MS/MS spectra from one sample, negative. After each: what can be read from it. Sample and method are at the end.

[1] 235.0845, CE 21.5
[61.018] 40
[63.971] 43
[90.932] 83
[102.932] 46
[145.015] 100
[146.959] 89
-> Reads as inorganic or metal-containing ion. This scan alone may not settle the call. Elutes at 23.5 min.

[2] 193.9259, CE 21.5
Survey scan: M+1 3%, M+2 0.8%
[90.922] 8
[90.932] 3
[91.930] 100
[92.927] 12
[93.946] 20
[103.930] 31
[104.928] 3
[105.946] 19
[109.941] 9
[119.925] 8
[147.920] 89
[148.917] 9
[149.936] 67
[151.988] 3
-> Reads as inorganic or metal-containing ion. Elutes at 23.5 min.

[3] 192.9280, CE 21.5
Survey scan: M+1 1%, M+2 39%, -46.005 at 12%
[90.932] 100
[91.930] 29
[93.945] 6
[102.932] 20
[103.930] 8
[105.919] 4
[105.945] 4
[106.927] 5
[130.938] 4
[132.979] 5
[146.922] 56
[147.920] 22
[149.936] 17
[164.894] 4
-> Reads as inorganic or metal-containing ion. Elutes at 23.5 min.

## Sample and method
Sample origin: Solanum lycopersicum
Mass spectrometer: Thermo Q Exactive Plus Orbitrap
Study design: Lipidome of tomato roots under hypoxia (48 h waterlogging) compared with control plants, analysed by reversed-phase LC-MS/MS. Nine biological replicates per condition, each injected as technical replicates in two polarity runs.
Treatment: control (no waterlogging)
Method: C30 reversed phase, negative mode
Strain: Moneymaker
Extract: isopropanol/chloroform/methanol lipid extraction
Material: roots
Dataset: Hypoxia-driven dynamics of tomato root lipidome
